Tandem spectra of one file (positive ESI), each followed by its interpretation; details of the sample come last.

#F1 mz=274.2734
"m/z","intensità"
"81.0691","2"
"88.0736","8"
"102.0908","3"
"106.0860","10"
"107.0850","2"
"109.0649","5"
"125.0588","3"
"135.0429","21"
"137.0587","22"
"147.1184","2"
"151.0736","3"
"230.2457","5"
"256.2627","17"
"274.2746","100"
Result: Ion formula C16H36NO2+; adduct and structure open. Retention 5.8 min.

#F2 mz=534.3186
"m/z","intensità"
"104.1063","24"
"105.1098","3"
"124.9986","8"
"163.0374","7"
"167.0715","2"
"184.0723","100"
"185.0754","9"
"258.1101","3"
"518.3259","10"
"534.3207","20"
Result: Probably PC 18:2, C26H48NO8P, as [M+H]+. Confidence 0.84. Retention 5.9 min.
Fragment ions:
- m/z 104.1063 C5H14NO+
- m/z 124.9986 C2H6O4P+
- m/z 163.0374 C9H7O3+
- m/z 184.0723 C5H15NO4P+
- m/z 534.3207 C26H49NO8P+ (precursor)

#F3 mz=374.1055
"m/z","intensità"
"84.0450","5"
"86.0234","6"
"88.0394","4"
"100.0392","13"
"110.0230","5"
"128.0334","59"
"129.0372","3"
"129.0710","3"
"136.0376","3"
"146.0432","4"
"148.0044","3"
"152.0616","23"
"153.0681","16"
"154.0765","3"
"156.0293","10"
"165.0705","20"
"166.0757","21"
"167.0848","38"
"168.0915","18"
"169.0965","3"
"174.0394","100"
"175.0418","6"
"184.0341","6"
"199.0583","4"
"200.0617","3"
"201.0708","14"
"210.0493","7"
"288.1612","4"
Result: Fragments with one fitting formula: 156.0293 C6H6NO4+, 128.0334 C5H6NO3+, 110.0230 C5H4NO2+, 100.0392 C4H6NO2+, 86.0234 C3H4NO2+, 84.0450 C4H6NO+. Retention 6.0 min.

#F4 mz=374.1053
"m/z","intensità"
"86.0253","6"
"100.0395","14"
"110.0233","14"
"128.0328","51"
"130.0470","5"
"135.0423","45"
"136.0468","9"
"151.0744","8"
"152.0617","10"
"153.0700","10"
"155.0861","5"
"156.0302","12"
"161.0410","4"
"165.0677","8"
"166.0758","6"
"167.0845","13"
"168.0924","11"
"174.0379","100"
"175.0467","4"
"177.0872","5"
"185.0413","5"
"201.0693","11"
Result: Fragments with one fitting formula: 110.0233 C5H4NO2+, 100.0395 C4H6NO2+. Retention 6.0 min.

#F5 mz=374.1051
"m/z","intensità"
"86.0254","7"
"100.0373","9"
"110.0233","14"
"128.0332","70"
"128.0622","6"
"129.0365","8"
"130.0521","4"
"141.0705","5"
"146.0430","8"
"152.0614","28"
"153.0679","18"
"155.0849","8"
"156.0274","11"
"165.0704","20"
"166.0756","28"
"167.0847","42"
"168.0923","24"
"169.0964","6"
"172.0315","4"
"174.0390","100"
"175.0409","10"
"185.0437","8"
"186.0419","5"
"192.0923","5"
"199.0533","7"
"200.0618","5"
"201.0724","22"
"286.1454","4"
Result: Fragments with one fitting formula: 155.0849 C12H11+, 128.0332 C5H6NO3+, 110.0233 C5H4NO2+. Retention 6.1 min.

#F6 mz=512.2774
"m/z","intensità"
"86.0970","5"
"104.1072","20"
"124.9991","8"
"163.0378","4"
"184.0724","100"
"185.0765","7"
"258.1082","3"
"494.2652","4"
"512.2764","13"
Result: Fragments with one fitting formula: 104.1072 C5H14NO+. Candidate ion formulas, none certain: C31H39NNaO4+ (93% of fragment height). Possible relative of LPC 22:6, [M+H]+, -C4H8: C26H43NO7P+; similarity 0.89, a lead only. Retention 6.1 min.

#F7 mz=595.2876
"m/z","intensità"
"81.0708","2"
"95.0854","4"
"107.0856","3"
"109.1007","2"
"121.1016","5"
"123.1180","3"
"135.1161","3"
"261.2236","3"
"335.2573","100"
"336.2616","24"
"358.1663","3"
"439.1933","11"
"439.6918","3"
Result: Probably LPI 18:3, C27H47O12P, as [M+H]+. Confidence 0.75. Retention 6.2 min.
Fragment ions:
- m/z 121.1016 C9H13+
- m/z 335.2573 C21H35O3+
- m/z 439.1933 C15H36O12P+ (loss of C12H12)

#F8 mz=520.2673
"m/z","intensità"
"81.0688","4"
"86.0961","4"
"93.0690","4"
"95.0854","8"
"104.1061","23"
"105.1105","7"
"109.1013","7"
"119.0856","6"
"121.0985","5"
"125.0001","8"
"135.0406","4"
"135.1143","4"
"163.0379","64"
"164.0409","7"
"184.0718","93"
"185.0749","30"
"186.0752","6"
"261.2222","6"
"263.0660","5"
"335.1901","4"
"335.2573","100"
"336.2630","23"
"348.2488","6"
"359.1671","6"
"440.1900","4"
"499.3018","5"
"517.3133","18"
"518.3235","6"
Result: Probably LPS 18:3, C24H42NO9P, as [M+H]+. Confidence 0.76. Retention 6.3 min.
Fragment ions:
- m/z 81.0688 C6H9+
- m/z 95.0854 C7H11+
- m/z 104.1061 C5H14NO+
- m/z 109.1013 C8H13+
- m/z 119.0856 C9H11+
- m/z 125.0001 C2H6O4P+
- m/z 163.0379 C9H7O3+
- m/z 184.0718 C5H15NO4P+
- m/z 263.0660 C10H16O6P+
- m/z 335.2573 C21H35O3+ (loss of C3H8NO6P)

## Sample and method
Source given for the study: food metagenome
Mass spectrometer: maXis
Sample metadata: extract: ethanol-water; method: C18 reverse phase, positive ESI, maXis Impact HD; material: food
Project: GFOP - Food - Plate1-26;28
MassIVE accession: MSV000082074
